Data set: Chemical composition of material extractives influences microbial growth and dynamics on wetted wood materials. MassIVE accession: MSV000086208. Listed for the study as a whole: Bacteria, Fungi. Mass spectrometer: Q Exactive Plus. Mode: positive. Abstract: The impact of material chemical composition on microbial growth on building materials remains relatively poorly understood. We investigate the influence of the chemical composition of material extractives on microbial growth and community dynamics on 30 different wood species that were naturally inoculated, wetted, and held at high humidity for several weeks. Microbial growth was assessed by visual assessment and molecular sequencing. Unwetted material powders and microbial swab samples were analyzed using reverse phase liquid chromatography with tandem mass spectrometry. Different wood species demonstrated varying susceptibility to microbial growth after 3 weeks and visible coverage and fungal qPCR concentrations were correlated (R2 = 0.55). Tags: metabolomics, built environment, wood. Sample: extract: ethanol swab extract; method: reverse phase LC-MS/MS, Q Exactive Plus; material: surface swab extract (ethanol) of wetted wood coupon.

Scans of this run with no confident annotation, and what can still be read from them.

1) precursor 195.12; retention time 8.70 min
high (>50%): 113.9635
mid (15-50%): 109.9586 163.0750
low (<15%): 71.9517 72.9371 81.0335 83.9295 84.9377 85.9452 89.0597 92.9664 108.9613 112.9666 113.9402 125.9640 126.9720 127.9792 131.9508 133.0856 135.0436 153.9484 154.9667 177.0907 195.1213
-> Reads as inorganic or metal-containing ion. Estimated probability 0.80.

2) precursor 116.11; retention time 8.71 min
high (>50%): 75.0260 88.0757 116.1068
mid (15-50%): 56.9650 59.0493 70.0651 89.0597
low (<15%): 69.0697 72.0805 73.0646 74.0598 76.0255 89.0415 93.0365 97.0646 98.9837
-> No confident match or formula.

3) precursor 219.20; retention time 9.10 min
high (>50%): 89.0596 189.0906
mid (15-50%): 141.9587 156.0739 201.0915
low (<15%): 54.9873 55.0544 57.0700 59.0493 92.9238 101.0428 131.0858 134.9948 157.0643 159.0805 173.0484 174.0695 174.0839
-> No annotation.

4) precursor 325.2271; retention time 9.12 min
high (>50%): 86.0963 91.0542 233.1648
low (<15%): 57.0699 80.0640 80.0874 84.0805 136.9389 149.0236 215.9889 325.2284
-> Small ions: 86.0963 C5H12N+, 84.0805 C5H10N+. Commonly read as 86.0963 (leucine or isoleucine immonium), though other structures fit. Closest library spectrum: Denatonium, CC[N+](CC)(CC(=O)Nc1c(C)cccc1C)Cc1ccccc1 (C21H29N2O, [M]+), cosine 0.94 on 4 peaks; too weak to name it.

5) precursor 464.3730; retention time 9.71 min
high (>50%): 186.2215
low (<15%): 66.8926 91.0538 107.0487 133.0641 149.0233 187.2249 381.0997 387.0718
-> Not annotated.

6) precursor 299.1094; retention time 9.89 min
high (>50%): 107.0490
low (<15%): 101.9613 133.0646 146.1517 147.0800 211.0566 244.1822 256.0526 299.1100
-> No annotation.

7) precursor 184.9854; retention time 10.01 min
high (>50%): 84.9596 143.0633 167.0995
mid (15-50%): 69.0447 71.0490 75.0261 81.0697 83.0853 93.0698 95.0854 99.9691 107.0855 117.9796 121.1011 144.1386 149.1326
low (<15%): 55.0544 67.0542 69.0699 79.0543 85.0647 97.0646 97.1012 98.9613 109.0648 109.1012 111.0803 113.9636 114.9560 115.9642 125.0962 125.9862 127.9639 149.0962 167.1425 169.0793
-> Unassigned.

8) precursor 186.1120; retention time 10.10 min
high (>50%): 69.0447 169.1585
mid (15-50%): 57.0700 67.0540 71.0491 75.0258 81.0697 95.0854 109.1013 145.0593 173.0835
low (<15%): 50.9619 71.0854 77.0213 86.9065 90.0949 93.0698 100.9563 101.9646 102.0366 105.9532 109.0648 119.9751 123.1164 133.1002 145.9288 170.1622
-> Small ions: 57.0700 C4H9+.

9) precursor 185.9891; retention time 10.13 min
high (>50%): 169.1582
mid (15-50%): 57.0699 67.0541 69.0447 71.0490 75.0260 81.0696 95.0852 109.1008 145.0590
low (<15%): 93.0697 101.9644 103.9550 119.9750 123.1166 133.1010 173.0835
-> No annotation.

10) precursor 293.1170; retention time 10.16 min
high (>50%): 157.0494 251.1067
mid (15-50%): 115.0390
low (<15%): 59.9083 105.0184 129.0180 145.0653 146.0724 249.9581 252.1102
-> Unknown.

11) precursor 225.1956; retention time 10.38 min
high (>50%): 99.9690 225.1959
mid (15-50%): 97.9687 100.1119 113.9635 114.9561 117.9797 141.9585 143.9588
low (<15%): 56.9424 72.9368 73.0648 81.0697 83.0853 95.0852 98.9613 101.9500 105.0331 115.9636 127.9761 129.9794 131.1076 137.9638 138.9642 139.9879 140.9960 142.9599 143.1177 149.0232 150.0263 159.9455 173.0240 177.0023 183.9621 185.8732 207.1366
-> Small ions: 100.1119 C6H14N+, 83.0853 C6H11+.

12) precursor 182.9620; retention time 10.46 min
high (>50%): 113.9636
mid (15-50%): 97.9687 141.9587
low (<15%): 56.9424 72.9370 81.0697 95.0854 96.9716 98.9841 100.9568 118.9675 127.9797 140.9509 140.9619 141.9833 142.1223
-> Reads as inorganic or metal-containing ion. Estimated probability 0.80.

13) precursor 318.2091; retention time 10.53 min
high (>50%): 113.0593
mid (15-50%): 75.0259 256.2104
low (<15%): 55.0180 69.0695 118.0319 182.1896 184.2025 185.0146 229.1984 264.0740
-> Small ions: 69.0695 C5H9+, 55.0180 C3H3O+.

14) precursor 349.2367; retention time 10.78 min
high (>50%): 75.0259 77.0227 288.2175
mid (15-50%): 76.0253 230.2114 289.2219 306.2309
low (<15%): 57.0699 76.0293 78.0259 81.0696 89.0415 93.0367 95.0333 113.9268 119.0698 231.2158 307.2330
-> Small ions: 119.0698 C5H11O3+, 95.0333 C3H3N4+, 77.0227 C2H5O3+.

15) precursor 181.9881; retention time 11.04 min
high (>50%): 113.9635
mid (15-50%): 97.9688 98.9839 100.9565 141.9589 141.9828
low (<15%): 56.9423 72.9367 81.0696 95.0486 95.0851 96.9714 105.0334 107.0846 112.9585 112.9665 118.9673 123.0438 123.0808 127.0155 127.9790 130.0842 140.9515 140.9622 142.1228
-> Reads as inorganic or metal-containing ion. Estimated probability 0.80.
